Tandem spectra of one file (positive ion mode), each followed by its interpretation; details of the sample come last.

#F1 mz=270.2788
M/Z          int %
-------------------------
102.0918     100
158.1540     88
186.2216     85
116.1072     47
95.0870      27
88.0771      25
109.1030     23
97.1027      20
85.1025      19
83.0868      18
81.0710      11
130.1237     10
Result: Tentative formulas, best first: C17H36NO+ (score 0.85, explains 55%). Top candidate: [M+H]+ of C17H35NO. Under C17H36NO+: fragments: 186.2216 C12H28N+, 158.1540 C9H20NO+, 130.1237 C7H16NO+, 116.1072 C6H14NO+, 102.0918 C5H12NO+, 81.0710 C6H9+. It comes off at 5.8 min.

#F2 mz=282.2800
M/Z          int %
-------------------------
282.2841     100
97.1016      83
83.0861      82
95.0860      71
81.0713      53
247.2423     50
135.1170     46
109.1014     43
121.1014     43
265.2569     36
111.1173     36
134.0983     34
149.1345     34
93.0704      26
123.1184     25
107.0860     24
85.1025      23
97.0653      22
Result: Likely formula C18H35NO ([M+H]+, ion C18H36NO+). Class: Fatty Acyls. It comes off at 5.7 min.
Annotated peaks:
- m/z 83.0861 C6H11+
- m/z 93.0704 C7H9+
- m/z 95.0860 C7H11+
- m/z 97.0653 C6H9O+
- m/z 97.1016 C7H13+
- m/z 107.0860 C8H11+
- m/z 109.1014 C8H13+
- m/z 111.1173 C8H15+
- m/z 135.1170 C10H15+
- m/z 247.2423 C18H31+ loss of H2O + NH3

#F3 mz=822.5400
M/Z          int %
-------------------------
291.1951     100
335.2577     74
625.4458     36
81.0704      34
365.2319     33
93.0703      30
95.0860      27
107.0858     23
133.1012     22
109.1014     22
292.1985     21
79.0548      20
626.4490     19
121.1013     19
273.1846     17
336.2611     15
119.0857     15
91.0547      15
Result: Likely formula C45H72O12 ([M+NH4]+, ion C45H76NO12+). It comes off at 5.8 min.
Annotated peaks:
- m/z 79.0548 C6H7+
- m/z 81.0704 C6H9+
- m/z 91.0547 C7H7+
- m/z 93.0703 C7H9+
- m/z 95.0860 C7H11+
- m/z 107.0858 C8H11+
- m/z 109.1014 C8H13+
- m/z 119.0857 C9H11+
- m/z 133.1012 C10H13+
- m/z 273.1846 C18H25O2+
- m/z 291.1951 C18H27O3+
- m/z 335.2577 C21H35O3+
- m/z 365.2319 C21H33O5+
- m/z 625.4458 C39H61O6+
- m/z 626.4490 C31H64NO11+

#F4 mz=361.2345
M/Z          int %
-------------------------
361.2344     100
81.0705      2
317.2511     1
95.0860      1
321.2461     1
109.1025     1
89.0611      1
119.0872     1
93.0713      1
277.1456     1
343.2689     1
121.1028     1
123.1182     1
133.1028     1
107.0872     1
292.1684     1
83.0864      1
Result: Best ion formula, uncertain: C20H34NaO4+. This ion alone may not settle the call. It comes off at 5.6 min.

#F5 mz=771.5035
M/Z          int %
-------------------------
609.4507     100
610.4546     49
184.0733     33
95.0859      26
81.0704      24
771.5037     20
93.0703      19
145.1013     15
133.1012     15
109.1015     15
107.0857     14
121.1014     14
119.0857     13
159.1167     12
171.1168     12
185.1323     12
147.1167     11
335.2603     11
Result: Mass differences fit C6H10O5 to 609.4507. Fragments with one fitting formula: 171.1168 C13H15+, 159.1167 C12H15+, 147.1167 C11H15+, 145.1013 C11H13+, 133.1012 C10H13+, 119.0857 C9H11+, 109.1015 C8H13+, 107.0857 C8H11+, 95.0859 C7H11+, 93.0703 C7H9+, 81.0704 C6H9+. It comes off at 5.5 min.

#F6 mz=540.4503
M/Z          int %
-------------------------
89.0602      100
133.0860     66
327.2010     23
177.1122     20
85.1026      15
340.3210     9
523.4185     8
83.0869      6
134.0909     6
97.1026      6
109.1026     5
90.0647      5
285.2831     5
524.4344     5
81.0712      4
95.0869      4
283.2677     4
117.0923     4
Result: Likely formula C28H58O8 ([M+NH4]+, ion C28H62NO8+). This scan alone may not settle the call. It comes off at 5.8 min.
Annotated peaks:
- m/z 327.2010 C14H31O8+
Structure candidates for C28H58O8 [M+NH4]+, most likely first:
- 0.48 CCCCCCCCCCCCCCOCCOCCOCCOCCOCCOCCOCCO
- 0.52 other

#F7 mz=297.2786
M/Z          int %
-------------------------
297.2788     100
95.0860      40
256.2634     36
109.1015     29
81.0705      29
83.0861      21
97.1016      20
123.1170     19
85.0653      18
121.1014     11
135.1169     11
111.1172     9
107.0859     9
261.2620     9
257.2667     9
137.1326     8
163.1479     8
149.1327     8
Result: Likely formula C19H36O2 ([M+H]+, ion C19H37O2+). It comes off at 5.7 min.
Annotated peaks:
- m/z 81.0705 C6H9+
- m/z 83.0861 C6H11+
- m/z 85.0653 C5H9O+
- m/z 95.0860 C7H11+
- m/z 97.1016 C7H13+
- m/z 107.0859 C8H11+
- m/z 109.1015 C8H13+
- m/z 111.1172 C8H15+
- m/z 123.1170 C9H15+
- m/z 135.1169 C10H15+
- m/z 137.1326 C10H17+
- m/z 149.1327 C11H17+
- m/z 163.1479 C12H19+
- m/z 297.2788 precursor

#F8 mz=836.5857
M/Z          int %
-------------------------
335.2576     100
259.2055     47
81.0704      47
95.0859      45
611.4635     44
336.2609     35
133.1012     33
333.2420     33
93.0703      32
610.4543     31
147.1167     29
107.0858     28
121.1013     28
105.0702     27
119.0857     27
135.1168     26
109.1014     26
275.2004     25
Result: Fragments with one fitting formula: 147.1167 C11H15+, 135.1168 C10H15+, 133.1012 C10H13+, 119.0857 C9H11+, 109.1014 C8H13+, 107.0858 C8H11+, 105.0702 C8H9+, 95.0859 C7H11+, 93.0703 C7H9+, 81.0704 C6H9+. It comes off at 5.8 min.

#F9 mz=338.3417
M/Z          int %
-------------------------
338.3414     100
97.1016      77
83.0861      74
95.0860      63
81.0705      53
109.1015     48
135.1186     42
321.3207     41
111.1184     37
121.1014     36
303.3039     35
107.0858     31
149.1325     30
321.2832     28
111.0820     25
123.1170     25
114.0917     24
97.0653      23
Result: Likely formula C22H43NO ([M+H]+, ion C22H44NO+). Class: Fatty Acyls. It comes off at 5.7 min.
Annotated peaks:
- m/z 81.0705 C6H9+
- m/z 83.0861 C6H11+
- m/z 95.0860 C7H11+
- m/z 97.0653 C6H9O+
- m/z 97.1016 C7H13+
- m/z 107.0858 C8H11+
- m/z 109.1015 C8H13+
- m/z 114.0917 C6H12NO+
- m/z 123.1170 C9H15+
- m/z 149.1325 C11H17+
- m/z 303.3039 C22H39+ loss of H2O + NH3
- m/z 338.3414 precursor

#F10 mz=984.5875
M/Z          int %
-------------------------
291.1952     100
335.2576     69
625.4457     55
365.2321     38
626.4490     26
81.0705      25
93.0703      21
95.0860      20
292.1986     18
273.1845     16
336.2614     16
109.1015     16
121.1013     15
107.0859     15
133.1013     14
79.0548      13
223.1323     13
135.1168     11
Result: Fragments with one fitting formula: 135.1168 C10H15+, 133.1013 C10H13+, 109.1015 C8H13+, 107.0859 C8H11+, 95.0860 C7H11+, 93.0703 C7H9+, 81.0705 C6H9+, 79.0548 C6H7+. It comes off at 5.6 min.

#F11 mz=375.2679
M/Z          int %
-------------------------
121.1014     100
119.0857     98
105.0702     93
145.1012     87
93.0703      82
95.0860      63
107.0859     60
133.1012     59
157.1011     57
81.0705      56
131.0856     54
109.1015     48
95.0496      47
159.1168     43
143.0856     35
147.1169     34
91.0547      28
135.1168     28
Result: Best ion formula, uncertain: C27H35O+. It comes off at 5.5 min.
Annotated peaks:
- m/z 81.0705 C6H9+
- m/z 91.0547 C7H7+
- m/z 93.0703 C7H9+
- m/z 95.0496 C6H7O+
- m/z 95.0860 C7H11+
- m/z 105.0702 C8H9+
- m/z 107.0859 C8H11+
- m/z 109.1015 C8H13+
- m/z 119.0857 C9H11+
- m/z 131.0856 C10H11+
- m/z 133.1012 C10H13+
- m/z 135.1168 C10H15+
- m/z 143.0856 C11H11+
- m/z 145.1012 C11H13+
- m/z 147.1169 C11H15+
- m/z 157.1011 C12H13+
- m/z 159.1168 C12H15+
Structure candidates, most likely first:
- 0.13 3-hydroxy-10'-apo-alpha-carotenal, CC(C=CC=O)=CC=CC=C(C)C=CC=C(C)C=CC1C(C)=CC(O)CC1(C)C as [M+H-H2O]+
- 0.09 CC(C=CC=O)=CC=CC=C(C)C=CC=C(C)C=CC1C(C)=CC=CC1(C)C as [M+H]+ (in silico)
- 0.78 other

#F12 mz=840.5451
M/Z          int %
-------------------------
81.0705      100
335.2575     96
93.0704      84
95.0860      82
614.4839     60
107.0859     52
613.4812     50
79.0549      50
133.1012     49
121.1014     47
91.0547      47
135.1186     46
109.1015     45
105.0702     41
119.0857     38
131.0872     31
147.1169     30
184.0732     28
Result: Fragments with one fitting formula: 147.1169 C11H15+, 133.1012 C10H13+, 119.0857 C9H11+, 109.1015 C8H13+, 107.0859 C8H11+, 105.0702 C8H9+, 95.0860 C7H11+, 93.0704 C7H9+, 91.0547 C7H7+, 81.0705 C6H9+, 79.0549 C6H7+. Possible markers: 91.0547 (benzyl or tropylium). It comes off at 5.7 min.

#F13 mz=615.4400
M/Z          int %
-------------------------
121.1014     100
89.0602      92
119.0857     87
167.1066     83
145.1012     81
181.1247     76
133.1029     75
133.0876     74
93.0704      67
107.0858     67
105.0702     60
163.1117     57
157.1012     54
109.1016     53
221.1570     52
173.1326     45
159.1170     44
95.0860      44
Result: Best ion formula, uncertain: C41H59O4+. It comes off at 5.6 min.
Annotated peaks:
- m/z 93.0704 C7H9+
- m/z 95.0860 C7H11+
- m/z 105.0702 C8H9+
- m/z 107.0858 C8H11+
- m/z 109.1016 C8H13+
- m/z 119.0857 C9H11+
- m/z 145.1012 C11H13+
- m/z 157.1012 C12H13+
- m/z 159.1170 C12H15+
- m/z 163.1117 C11H15O+
- m/z 167.1066 C10H15O2+
- m/z 173.1326 C13H17+

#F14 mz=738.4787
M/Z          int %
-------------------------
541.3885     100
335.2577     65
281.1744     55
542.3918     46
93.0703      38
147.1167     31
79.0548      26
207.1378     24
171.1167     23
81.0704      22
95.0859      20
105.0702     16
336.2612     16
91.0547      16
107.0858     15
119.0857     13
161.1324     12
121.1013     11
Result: Best ion formula, uncertain: C40H68NO11+. This ion alone may not settle the call. It comes off at 5.7 min.
Annotated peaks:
- m/z 79.0548 C6H7+
- m/z 81.0704 C6H9+
- m/z 91.0547 C7H7+
- m/z 93.0703 C7H9+
- m/z 95.0859 C7H11+
- m/z 105.0702 C8H9+
- m/z 107.0858 C8H11+
- m/z 119.0857 C9H11+
- m/z 147.1167 C11H15+
- m/z 161.1324 C12H17+
- m/z 171.1167 C13H15+
- m/z 207.1378 C13H19O2+
- m/z 281.1744 C16H25O4+
- m/z 335.2577 C21H35O3+
- m/z 541.3885 C34H53O5+

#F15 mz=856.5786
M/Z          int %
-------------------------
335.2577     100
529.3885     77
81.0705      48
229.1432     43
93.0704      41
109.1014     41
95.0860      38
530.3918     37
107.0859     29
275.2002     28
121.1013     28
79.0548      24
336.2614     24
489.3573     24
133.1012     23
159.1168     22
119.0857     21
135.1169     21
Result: Fragments with one fitting formula: 159.1168 C12H15+, 135.1169 C10H15+, 133.1012 C10H13+, 119.0857 C9H11+, 109.1014 C8H13+, 107.0859 C8H11+, 95.0860 C7H11+, 93.0704 C7H9+, 81.0705 C6H9+, 79.0548 C6H7+. It comes off at 5.6 min.

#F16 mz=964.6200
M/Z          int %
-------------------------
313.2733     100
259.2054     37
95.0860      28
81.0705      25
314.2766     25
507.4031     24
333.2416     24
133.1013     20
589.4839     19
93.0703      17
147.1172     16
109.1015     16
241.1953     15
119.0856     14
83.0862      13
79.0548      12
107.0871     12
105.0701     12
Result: Fragments with one fitting formula: 147.1172 C11H15+, 133.1013 C10H13+, 119.0856 C9H11+, 109.1015 C8H13+, 105.0701 C8H9+, 95.0860 C7H11+, 93.0703 C7H9+, 83.0862 C6H11+, 81.0705 C6H9+, 79.0548 C6H7+. It comes off at 5.9 min.

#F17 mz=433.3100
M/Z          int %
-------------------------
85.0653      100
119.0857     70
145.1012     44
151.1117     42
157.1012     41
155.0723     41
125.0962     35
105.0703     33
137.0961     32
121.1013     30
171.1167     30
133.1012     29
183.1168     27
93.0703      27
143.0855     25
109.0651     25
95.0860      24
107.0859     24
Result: Best ion formula, uncertain: C30H41O2+. Class: Prenol lipids. It comes off at 5.9 min.
Annotated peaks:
- m/z 85.0653 C5H9O+
- m/z 93.0703 C7H9+
- m/z 95.0860 C7H11+
- m/z 105.0703 C8H9+
- m/z 107.0859 C8H11+
- m/z 109.0651 C7H9O+
- m/z 119.0857 C9H11+
- m/z 125.0962 C8H13O+
- m/z 133.1012 C10H13+
- m/z 137.0961 C9H13O+
- m/z 143.0855 C11H11+
- m/z 145.1012 C11H13+
- m/z 151.1117 C10H15O+
- m/z 157.1012 C12H13+
- m/z 171.1167 C13H15+
- m/z 183.1168 C14H15+
Structure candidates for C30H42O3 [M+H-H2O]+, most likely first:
- 0.06 CC(C=CC=C(C)C=CC1=C(C)CC(O)CC1(C)C)=CC=CC=C(C)C=CC(=O)C(C)(C)O
- 0.05 CC(C=CC=C(C)C=CC12OC1(C)CC(O)CC2(C)C)=CC=CC=C(C)C=CC=C(C)CO (in silico)
- 0.89 other

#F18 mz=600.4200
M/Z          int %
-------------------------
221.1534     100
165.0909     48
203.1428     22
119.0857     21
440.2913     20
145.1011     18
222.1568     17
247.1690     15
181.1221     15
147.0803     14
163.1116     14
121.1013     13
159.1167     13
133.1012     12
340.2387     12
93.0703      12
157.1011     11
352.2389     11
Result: Fragments with one fitting formula: 159.1167 C12H15+, 157.1011 C12H13+, 145.1011 C11H13+, 133.1012 C10H13+, 119.0857 C9H11+, 93.0703 C7H9+. It comes off at 5.9 min.

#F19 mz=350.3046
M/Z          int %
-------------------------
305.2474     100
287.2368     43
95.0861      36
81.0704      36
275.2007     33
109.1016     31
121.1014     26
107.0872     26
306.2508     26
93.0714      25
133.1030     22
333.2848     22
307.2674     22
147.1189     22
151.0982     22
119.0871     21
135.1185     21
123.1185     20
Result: Likely formula C22H36O2 ([M+NH4]+, ion C22H40NO2+). It comes off at 5.6 min.

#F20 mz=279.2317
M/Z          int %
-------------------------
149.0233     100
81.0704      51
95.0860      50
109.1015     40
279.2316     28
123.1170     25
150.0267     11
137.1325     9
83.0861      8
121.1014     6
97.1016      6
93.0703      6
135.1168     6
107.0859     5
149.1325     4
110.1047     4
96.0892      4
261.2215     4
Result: Ion formula C18H31O2+; adduct and structure open. Class: Fatty Acyls. It comes off at 5.6 min.
Annotated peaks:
- m/z 81.0704 C6H9+
- m/z 83.0861 C6H11+
- m/z 93.0703 C7H9+
- m/z 95.0860 C7H11+
- m/z 97.1016 C7H13+
- m/z 107.0859 C8H11+
- m/z 109.1015 C8H13+
- m/z 123.1170 C9H15+
- m/z 135.1168 C10H15+
- m/z 137.1325 C10H17+
- m/z 149.1325 C11H17+
- m/z 279.2316 precursor

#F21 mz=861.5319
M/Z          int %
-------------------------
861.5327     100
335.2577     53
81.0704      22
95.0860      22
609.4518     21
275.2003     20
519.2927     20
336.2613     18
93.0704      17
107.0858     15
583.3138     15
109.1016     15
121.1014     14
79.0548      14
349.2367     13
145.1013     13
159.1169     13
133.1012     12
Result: Fragments with one fitting formula: 159.1169 C12H15+, 145.1013 C11H13+, 133.1012 C10H13+, 109.1016 C8H13+, 107.0858 C8H11+, 95.0860 C7H11+, 93.0704 C7H9+, 81.0704 C6H9+, 79.0548 C6H7+. It comes off at 5.6 min.

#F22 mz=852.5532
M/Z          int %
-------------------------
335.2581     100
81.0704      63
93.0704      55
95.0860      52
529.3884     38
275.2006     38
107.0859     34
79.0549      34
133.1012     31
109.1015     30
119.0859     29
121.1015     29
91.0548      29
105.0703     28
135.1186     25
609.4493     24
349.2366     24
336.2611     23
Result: Tentatively the lipid PI 34:3 (C43H77O13P, [M+NH4]+). The selected precursor is its M+2 isotope peak. It comes off at 5.8 min.

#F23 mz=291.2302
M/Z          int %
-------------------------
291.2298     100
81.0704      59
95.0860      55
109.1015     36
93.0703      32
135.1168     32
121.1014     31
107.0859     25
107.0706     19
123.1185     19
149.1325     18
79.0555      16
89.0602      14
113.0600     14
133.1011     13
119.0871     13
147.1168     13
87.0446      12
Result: Fragments with one fitting formula: 149.1325 C11H17+, 147.1168 C11H15+, 135.1168 C10H15+, 133.1011 C10H13+, 109.1015 C8H13+, 95.0860 C7H11+, 89.0602 C4H9O2+, 87.0446 C4H7O2+, 81.0704 C6H9+. Possible markers: 89.0602 (polyethylene glycol unit). Tentative formulas, best first: C19H31O2+ (score 0.27, explains 79%). It comes off at 5.6 min.

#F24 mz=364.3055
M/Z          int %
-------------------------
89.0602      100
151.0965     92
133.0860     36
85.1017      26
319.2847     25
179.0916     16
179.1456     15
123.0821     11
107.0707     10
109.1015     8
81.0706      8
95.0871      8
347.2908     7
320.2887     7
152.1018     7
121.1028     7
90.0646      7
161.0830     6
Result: Tentatively 2-[2-(2-dodecoxyethoxy)ethoxy]ethyl formate, CCCCCCCCCCCCOCCOCCOCCOC=O or a related isomer (C19H38O5, [M+NH4]+). It comes off at 5.7 min.
Annotated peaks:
- m/z 81.0706 C6H9+
- m/z 85.1017 C6H13+
- m/z 107.0707 C4H11O3+
- m/z 109.1015 C8H13+
- m/z 151.0965 C6H15O4+
- m/z 179.0916 C7H15O5+
- m/z 319.2847 C18H39O4+ loss of CH3NO
Structure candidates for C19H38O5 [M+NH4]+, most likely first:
- 0.60 2-[2-(2-dodecoxyethoxy)ethoxy]ethyl formate, CCCCCCCCCCCCOCCOCCOCCOC=O
- 0.40 other

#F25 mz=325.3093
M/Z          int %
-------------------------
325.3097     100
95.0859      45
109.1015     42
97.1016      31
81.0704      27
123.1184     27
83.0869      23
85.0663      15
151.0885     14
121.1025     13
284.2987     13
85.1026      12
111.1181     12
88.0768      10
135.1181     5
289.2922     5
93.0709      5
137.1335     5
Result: Fragments with one fitting formula: 137.1335 C10H17+, 109.1015 C8H13+, 97.1016 C7H13+, 95.0859 C7H11+, 93.0709 C7H9+, 88.0768 C4H10NO+, 81.0704 C6H9+. It comes off at 5.9 min.

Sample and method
Organism or sample type: Zea mays
Acquired on: Q-Exactive
Method: Q-Exactive LC-MS/MS
Health: healthy
Dataset: 3D-Maize I
